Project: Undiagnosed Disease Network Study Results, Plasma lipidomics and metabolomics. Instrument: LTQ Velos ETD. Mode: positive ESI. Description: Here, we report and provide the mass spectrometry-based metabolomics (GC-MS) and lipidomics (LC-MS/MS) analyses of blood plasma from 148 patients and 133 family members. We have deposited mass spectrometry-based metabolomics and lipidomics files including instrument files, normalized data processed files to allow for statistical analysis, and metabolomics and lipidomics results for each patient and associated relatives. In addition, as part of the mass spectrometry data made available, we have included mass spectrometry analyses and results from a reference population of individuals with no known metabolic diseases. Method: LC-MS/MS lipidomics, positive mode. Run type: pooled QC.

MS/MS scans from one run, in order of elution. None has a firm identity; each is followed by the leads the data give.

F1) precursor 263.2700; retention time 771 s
132.1380|100% <C7H18NO+> / 104.9920|11% / 245.1529|8% / 245.2257|4%
Annotation: Ion formula probably C14H35N2O2+. Estimated probability 0.74.

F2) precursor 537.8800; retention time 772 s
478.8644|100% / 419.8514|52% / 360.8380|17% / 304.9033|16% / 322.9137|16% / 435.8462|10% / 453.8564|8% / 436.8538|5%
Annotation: Likely inorganic or metal-containing ion. Estimated probability 0.80.

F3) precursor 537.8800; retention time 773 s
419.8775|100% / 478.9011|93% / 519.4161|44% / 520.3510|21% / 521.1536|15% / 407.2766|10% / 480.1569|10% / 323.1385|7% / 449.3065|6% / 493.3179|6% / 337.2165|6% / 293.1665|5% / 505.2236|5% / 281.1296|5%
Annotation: Likely inorganic or metal-containing ion. This scan alone may not settle the call. Estimated probability 0.76.

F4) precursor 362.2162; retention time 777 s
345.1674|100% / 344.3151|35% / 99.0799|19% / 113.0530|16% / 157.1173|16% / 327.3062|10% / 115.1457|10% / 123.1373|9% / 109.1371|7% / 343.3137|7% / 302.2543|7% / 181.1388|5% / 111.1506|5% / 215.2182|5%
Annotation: Ion formula C17H32NO7+; adduct and structure open. This scan alone may not settle the call.

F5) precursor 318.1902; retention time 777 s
99.0436|100% <C5H7O2+> / 97.0643|49% <C6H9O+> / 157.0856|39% <C8H13O3+> / 115.0749|38% <C6H11O2+> / 101.0592|14% <C5H9O2+> / 113.0594|13% <C6H9O2+> / 123.0801|9% <C8H11O+> / 141.0907|8% <C8H13O2+> / 145.0484|7% <C6H9O4+> / 169.0857|7% <C9H13O3+> / 95.0851|7% <C7H11+> / 125.0596|5% <C7H9O2+> / 137.0959|5% <C9H13O+> / 109.0640|5% <C7H9O+>
Annotation: Likely formula C15H24O6 ([M+NH4]+, ion C15H28NO6+). Estimated probability 0.87.
Ranked candidates for C15H24O6 [M+NH4]+: CC=COC1C(C2COC(C)(C)O2)OC2OC(C)(C)OC21: 11%; none of these: 89%

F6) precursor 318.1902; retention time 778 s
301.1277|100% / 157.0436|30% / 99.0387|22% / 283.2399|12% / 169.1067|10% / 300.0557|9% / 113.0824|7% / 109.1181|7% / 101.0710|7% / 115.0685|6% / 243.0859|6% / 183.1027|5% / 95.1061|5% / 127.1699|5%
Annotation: Ion formula C15H28NO6+; adduct and structure open. This scan alone may not settle the call. Some main peaks are unassigned, so the spectrum may be mixed.

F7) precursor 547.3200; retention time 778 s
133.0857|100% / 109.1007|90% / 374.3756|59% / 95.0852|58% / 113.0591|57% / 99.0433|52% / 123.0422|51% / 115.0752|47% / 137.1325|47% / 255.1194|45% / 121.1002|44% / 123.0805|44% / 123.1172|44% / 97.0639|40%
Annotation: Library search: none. Formula: undetermined. Fragments with one fitting formula: 137.1325 C10H17+, 133.0857 C6H13O3+, 123.0805 C8H11O+, 121.1002 C9H13+, 115.0752 C6H11O2+, 113.0591 C6H9O2+, 109.1007 C8H13+, 95.0852 C7H11+. Commonly read as 133.0857 (polyethylene glycol unit), though other structures fit.

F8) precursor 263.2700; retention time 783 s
132.1380|100% <C7H18NO+> / 104.9919|10% / 245.1528|7% / 245.2255|6%
Annotation: Ion formula probably C14H35N2O2+. Estimated probability 0.74.

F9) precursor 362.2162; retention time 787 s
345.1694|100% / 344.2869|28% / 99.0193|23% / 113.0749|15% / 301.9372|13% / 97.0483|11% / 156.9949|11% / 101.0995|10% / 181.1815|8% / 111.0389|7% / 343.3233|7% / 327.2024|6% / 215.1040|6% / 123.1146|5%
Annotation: Ion formula C17H32NO7+; adduct and structure open. This scan alone may not settle the call.

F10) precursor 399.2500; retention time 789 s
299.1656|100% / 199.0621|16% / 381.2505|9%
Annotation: Ion formula C18H40O7P+; adduct and structure open. This scan alone may not settle the call. Some main peaks are unassigned, so the spectrum may be mixed.

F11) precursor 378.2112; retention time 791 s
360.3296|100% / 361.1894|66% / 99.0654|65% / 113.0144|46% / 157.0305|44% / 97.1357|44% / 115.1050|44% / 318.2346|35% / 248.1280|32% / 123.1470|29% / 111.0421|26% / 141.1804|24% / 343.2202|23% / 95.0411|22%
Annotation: Ion formula probably C17H32NO8+. This scan alone may not settle the call.

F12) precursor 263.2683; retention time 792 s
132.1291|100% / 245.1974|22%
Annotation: Ion formula probably C14H35N2O2+. This scan alone may not settle the call. Some main peaks are unassigned, so the spectrum may be mixed.

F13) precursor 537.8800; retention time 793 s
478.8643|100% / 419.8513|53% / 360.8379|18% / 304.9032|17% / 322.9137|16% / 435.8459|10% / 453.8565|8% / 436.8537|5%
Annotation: Likely inorganic or metal-containing ion. Estimated probability 0.80.

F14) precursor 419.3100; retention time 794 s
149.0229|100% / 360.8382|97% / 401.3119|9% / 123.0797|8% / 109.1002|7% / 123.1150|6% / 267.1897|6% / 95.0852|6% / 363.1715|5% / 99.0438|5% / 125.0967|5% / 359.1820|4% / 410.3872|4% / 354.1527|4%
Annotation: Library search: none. Formula: undetermined. Fragments with one fitting formula: 99.0438 C5H7O2+, 95.0852 C7H11+.

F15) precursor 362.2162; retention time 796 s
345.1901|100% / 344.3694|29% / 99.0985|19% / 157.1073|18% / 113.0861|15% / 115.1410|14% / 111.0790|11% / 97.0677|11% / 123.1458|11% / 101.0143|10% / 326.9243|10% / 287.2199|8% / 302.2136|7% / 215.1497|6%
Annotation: Ion formula C17H32NO7+; adduct and structure open. This scan alone may not settle the call.
